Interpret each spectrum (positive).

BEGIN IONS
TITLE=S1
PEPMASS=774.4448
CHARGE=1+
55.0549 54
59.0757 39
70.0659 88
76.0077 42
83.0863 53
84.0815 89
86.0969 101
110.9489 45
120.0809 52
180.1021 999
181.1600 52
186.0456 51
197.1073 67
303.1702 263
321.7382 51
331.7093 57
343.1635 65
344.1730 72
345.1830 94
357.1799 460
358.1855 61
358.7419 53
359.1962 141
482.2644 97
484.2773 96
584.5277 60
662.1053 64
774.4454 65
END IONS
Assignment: By mass alone: 120.0809 C8H10N+, 86.0969 C5H12N+, 84.0815 C5H10N+, 83.0863 C6H11+, 70.0659 C4H8N+, 55.0549 C4H7+. RT 4.1 min.

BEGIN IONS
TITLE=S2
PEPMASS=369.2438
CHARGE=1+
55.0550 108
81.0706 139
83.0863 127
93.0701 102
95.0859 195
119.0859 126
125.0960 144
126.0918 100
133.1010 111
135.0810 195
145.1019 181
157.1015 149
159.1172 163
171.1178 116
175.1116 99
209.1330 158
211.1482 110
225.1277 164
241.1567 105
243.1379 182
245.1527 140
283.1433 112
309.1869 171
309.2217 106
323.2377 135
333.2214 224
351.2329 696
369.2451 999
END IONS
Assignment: Tentative composition C24H33O3+. This ion alone may not settle the call. RT 4.1 min.
Fragment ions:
55.0550 C4H7+
81.0706 C6H9+
83.0863 C6H11+
93.0701 C7H9+
95.0859 C7H11+
119.0859 C9H11+
125.0960 C8H13O+
133.1010 C10H13+
135.0810 C9H11O+
145.1019 C11H13+
157.1015 C12H13+
159.1172 C12H15+
171.1178 C13H15+ (C11H18O3 lost)
175.1116 C12H15O+ (C12H18O2 lost)
209.1330 C16H17+ (C8H16O3 lost)
211.1482 C16H19+ (C8H14O3 lost)
225.1277 C16H17O+ (C8H16O2 lost)
243.1379 C16H19O2+ (C8H14O lost)
309.1869 C21H25O2+ (C3H8O lost)
309.2217 C22H29O+ (C2H4O2 lost)
323.2377 C23H31O+ (CH2O2 lost)
333.2214 C24H29O+ (2 H2O lost)
351.2329 C24H31O2+ (H2O lost)
369.2451 C24H33O3+ (precursor)

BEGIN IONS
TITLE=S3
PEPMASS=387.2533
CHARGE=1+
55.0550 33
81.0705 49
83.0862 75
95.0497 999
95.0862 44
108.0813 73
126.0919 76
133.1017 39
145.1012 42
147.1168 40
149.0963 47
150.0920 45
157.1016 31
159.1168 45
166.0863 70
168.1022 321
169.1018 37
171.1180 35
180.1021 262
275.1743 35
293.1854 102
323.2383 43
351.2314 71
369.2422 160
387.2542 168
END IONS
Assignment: Tentative composition C24H35O4+. RT 4.1 min.
Fragment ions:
81.0705 C6H9+
83.0862 C6H11+
95.0497 C6H7O+
95.0862 C7H11+
145.1012 C11H13+
147.1168 C11H15+
149.0963 C10H13O+
159.1168 C12H15+
323.2383 C23H31O+ (CH2O2 + H2O lost)
351.2314 C24H31O2+ (2 H2O lost)
369.2422 C24H33O3+ (H2O lost)
387.2542 C24H35O4+ (precursor)

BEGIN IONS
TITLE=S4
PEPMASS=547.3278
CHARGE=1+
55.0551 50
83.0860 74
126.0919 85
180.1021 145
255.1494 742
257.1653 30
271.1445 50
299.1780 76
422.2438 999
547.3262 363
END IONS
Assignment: C32H43N4O4+; most likely C32H42N4O4 as [M+H]+. No structure assigned. Likely class: Tetrapyrroles and derivatives. RT 4.2 min.
Fragment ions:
55.0551 C4H7+
83.0860 C6H11+
126.0919 C7H12NO+
180.1021 C10H14NO2+
255.1494 C16H19N2O+
271.1445 C16H19N2O2+
422.2438 C25H32N3O3+ (C7H11NO lost)
547.3262 C32H43N4O4+ (precursor)

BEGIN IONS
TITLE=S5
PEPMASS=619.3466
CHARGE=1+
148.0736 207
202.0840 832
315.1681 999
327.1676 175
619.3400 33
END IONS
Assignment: Likely Stercobilinogen, CCC1C(=O)NC(Cc2[nH]c(Cc3[nH]c(CC4NC(=O)C(C)C4CC)c(C)c3CCC(=O)O)c(CCC(=O)O)c2C)C1C (C33H48N4O6, [M+Na]+). RT 4.6 min.
Structure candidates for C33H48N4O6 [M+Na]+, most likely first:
Stercobilinogen, CCC1C(=O)NC(Cc2[nH]c(Cc3[nH]c(CC4NC(=O)C(C)C4CC)c(C)c3CCC(=O)O)c(CCC(=O)O)c2C)C1C, p=77%
something else, p=23%
Fragment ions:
148.0736 C7H11NNaO+
202.0840 C10H13NNaO2+

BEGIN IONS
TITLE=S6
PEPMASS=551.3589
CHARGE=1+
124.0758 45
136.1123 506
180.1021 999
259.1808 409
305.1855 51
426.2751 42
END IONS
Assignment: By mass alone: 136.1123 C9H14N+. Tentative formulas, best first: C32H47N4O4+ (94% of fragment height). RT 5.0 min.

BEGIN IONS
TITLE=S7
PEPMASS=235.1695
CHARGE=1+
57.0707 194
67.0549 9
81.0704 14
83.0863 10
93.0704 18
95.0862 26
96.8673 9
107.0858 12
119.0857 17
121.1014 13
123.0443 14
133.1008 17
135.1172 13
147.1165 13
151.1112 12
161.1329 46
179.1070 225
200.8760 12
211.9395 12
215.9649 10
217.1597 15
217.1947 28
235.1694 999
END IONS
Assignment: Likely 3,5-Ditert-butyl-4-hydroxybenzaldehyde, CC(C)(C)c1cc(C=O)cc(C(C)(C)C)c1O (C15H22O2, [M+H]+). RT 5.3 min.
Structure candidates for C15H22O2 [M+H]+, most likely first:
3,5-Ditert-butyl-4-hydroxybenzaldehyde, CC(C)(C)c1cc(C=O)cc(C(C)(C)C)c1O, p=84%
3,5-Di-tert-butylsalicylaldehyde, CC(C)(C)c1cc(C=O)c(O)c(C(C)(C)C)c1, p=6%
something else, p=10%
Fragment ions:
57.0707 C4H9+ (piece *C(C)(C)C)
81.0704 C6H9+ (C9H14O2 lost)
83.0863 C6H11+ (C9H12O2 lost)
93.0704 C7H9+ (C8H14O2 lost)
95.0862 C7H11+ (C8H12O2 lost)
107.0858 C8H11+ (C7H12O2 lost)
119.0857 C9H11+ (C6H12O2 lost)
121.1014 C9H13+ (C6H10O2 lost)
123.0443 C7H7O2+ (C8H16 lost)
133.1008 C10H13+ (C5H10O2 lost)
135.1172 C10H15+ (C5H8O2 lost)
147.1165 C11H15+ (C4H8O2 lost)
151.1112 C10H15O+ (C5H8O lost)
161.1329 C12H17+ (C3H6O2 lost)
179.1070 C11H15O2+ (piece *c1cc(C=O)cc(C(C)(C)C)c1O)
217.1597 C15H21O+ (H2O lost)
235.1694 C15H23O2+ (precursor)

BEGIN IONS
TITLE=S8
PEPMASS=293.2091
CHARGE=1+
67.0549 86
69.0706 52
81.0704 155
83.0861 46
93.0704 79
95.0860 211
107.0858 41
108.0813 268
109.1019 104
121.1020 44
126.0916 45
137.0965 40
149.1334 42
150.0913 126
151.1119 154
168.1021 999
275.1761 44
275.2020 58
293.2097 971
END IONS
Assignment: Tentative composition C16H30NaO3+. This ion alone may not settle the call. RT 5.4 min.

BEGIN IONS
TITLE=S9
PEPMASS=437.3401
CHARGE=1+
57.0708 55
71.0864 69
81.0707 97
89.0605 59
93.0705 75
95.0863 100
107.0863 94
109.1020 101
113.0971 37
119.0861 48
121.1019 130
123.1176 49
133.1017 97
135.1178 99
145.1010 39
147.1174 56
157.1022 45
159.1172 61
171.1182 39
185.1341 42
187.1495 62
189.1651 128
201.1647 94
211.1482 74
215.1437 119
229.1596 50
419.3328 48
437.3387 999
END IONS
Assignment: By mass alone: 159.1172 C12H15+, 157.1022 C12H13+, 147.1174 C11H15+, 145.1010 C11H13+, 135.1178 C10H15+, 133.1017 C10H13+, 123.1176 C9H15+, 121.1019 C9H13+, 119.0861 C9H11+, 109.1020 C8H13+, 107.0863 C8H11+, 95.0863 C7H11+, 93.0705 C7H9+, 89.0605 C4H9O2+. RT 5.6 min.

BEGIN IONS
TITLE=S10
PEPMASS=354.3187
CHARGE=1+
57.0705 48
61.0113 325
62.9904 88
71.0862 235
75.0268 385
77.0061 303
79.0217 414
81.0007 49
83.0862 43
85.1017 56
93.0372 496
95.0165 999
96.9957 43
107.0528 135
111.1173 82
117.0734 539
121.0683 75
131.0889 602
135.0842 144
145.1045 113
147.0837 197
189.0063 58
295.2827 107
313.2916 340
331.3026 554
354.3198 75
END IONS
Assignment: By mass alone: 111.1173 C8H15+, 85.1017 C6H13+, 71.0862 C5H11+. RT 6.0 min.

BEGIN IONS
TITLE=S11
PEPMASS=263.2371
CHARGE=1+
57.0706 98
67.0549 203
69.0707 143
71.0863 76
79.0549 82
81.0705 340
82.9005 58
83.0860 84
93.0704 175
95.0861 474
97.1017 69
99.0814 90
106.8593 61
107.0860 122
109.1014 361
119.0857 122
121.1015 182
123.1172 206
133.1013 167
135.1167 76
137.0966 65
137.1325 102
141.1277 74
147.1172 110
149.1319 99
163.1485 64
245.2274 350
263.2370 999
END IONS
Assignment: The ion is C18H31O+. RT 6.2 min.
Fragment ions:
57.0706 C4H9+
67.0549 C5H7+ (C13H24O lost)
69.0707 C5H9+ (C13H22O lost)
71.0863 C5H11+ (C13H20O lost)
79.0549 C6H7+ (C12H24O lost)
81.0705 C6H9+ (C12H22O lost)
83.0860 C6H11+ (C12H20O lost)
93.0704 C7H9+ (C11H22O lost)
95.0861 C7H11+ (C11H20O lost)
97.1017 C7H13+ (C11H18O lost)
99.0814 C6H11O+ (C12H20 lost)
107.0860 C8H11+ (C10H20O lost)
109.1014 C8H13+ (C10H18O lost)
119.0857 C9H11+ (C9H20O lost)
121.1015 C9H13+ (C9H18O lost)
123.1172 C9H15+ (C9H16O lost)
133.1013 C10H13+ (C8H18O lost)
135.1167 C10H15+ (C8H16O lost)
137.0966 C9H13O+ (C9H18 lost)
137.1325 C10H17+ (C8H14O lost)
141.1277 C9H17O+ (C9H14 lost)
147.1172 C11H15+ (C7H16O lost)
149.1319 C11H17+ (C7H14O lost)
163.1485 C12H19+ (C6H12O lost)
245.2274 C18H29+ (H2O lost)
263.2370 C18H31O+ (precursor)

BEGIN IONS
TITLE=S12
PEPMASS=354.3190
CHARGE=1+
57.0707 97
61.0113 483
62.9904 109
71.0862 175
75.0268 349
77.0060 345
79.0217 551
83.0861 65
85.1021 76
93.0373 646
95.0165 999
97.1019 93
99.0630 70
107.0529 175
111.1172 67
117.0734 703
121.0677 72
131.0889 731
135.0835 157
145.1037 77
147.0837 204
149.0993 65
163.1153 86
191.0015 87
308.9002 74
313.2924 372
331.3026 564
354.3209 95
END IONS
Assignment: By mass alone: 111.1172 C8H15+, 97.1019 C7H13+, 83.0861 C6H11+, 71.0862 C5H11+. RT 6.3 min.

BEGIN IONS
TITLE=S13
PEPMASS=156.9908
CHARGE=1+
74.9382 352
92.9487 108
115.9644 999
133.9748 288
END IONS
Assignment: Reads as inorganic or metal-containing ion. RT 6.4 min.

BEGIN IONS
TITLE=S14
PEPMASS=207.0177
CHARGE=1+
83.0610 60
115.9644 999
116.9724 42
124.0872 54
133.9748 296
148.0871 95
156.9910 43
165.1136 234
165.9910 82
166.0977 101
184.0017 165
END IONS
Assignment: By mass alone: 83.0610 C4H7N2+. RT 6.4 min.

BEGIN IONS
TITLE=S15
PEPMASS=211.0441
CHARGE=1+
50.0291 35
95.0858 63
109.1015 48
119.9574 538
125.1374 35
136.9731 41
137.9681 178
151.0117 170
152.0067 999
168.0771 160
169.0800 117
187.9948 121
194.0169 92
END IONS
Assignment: Tentative formulas, best first: C6H16BrN2O+ (51% of fragment height). RT 6.4 min.

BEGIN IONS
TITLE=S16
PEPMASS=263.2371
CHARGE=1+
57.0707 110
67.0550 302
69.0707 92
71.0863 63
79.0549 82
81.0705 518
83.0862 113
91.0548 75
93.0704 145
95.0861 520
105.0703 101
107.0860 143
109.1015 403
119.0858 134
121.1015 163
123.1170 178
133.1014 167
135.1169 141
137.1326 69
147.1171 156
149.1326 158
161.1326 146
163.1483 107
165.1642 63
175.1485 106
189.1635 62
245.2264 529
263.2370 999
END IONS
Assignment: The ion is C18H31O+. Likely class: Fatty Acyls. RT 6.4 min.
Fragment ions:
57.0707 C4H9+
67.0550 C5H7+ (C13H24O lost)
69.0707 C5H9+ (C13H22O lost)
71.0863 C5H11+ (C13H20O lost)
79.0549 C6H7+ (C12H24O lost)
81.0705 C6H9+ (C12H22O lost)
83.0862 C6H11+ (C12H20O lost)
91.0548 C7H7+ (C11H24O lost)
93.0704 C7H9+ (C11H22O lost)
95.0861 C7H11+ (C11H20O lost)
105.0703 C8H9+ (C10H22O lost)
107.0860 C8H11+ (C10H20O lost)
109.1015 C8H13+ (C10H18O lost)
119.0858 C9H11+ (C9H20O lost)
121.1015 C9H13+ (C9H18O lost)
123.1170 C9H15+ (C9H16O lost)
133.1014 C10H13+ (C8H18O lost)
135.1169 C10H15+ (C8H16O lost)
137.1326 C10H17+ (C8H14O lost)
147.1171 C11H15+ (C7H16O lost)
149.1326 C11H17+ (C7H14O lost)
161.1326 C12H17+ (C6H14O lost)
163.1483 C12H19+ (C6H12O lost)
165.1642 C12H21+ (C6H10O lost)
175.1485 C13H19+ (C5H12O lost)
189.1635 C14H21+ (C4H10O lost)
245.2264 C18H29+ (H2O lost)
263.2370 C18H31O+ (precursor)

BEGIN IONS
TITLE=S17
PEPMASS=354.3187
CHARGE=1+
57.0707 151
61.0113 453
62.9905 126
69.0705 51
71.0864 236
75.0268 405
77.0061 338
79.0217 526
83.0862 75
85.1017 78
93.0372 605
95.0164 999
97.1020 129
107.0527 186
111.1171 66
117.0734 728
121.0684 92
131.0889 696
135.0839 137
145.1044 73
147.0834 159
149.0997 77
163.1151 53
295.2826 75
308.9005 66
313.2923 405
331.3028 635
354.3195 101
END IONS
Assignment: By mass alone: 111.1171 C8H15+, 97.1020 C7H13+, 85.1017 C6H13+, 83.0862 C6H11+, 69.0705 C5H9+. RT 6.6 min.

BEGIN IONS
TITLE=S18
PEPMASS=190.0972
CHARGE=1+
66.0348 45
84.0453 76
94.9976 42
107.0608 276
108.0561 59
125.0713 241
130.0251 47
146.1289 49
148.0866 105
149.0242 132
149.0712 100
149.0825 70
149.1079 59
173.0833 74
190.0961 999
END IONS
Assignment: Neutral losses: C2H2O to 148.0866. By mass alone: 149.0825 C7H9N4+, 125.0713 C6H9N2O+, 108.0561 C5H6N3+, 107.0608 C6H7N2+. RT 6.7 min.

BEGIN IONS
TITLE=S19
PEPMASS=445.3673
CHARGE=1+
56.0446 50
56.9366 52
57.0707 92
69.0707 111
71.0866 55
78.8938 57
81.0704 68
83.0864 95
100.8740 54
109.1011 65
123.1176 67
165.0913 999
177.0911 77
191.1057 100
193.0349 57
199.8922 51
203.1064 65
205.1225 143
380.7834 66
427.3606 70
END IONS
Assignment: C29H49O3+; most likely C29H48O3 as [M+H]+. No structure assigned. Likely class: Prenol lipids. RT 6.8 min.
Structure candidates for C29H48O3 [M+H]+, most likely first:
Cc1c(C)c2c(c(C)c1O)CC(=O)C(C)(CCCC(C)CCCC(C)CCCC(C)C)O2, p=13%
Cc1c(C)c2c(c(C)c1O)CCC(C)(CCCC(C)CCCC(C)CCCC1(C)CO1)O2 (in silico), p=3%
something else, p=84%
Fragment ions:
57.0707 C4H9+
69.0707 C5H9+
71.0866 C5H11+
81.0704 C6H9+
83.0864 C6H11+
109.1011 C8H13+
123.1176 C9H15+
165.0913 C10H13O2+
177.0911 C11H13O2+
203.1064 C13H15O2+
205.1225 C13H17O2+

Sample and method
Species: Homo sapiens
Mass spectrometer: Q Exactive
Material: feces
Method: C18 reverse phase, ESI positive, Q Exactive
Extract: methanol-water (1:1)
Time: visit T2
Treatment: anti-inflammatory diet
Clinical group: rheumatoid arthritis
Project: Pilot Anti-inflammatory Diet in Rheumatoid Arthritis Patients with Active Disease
Keywords: rheumatoid arthritis, diet
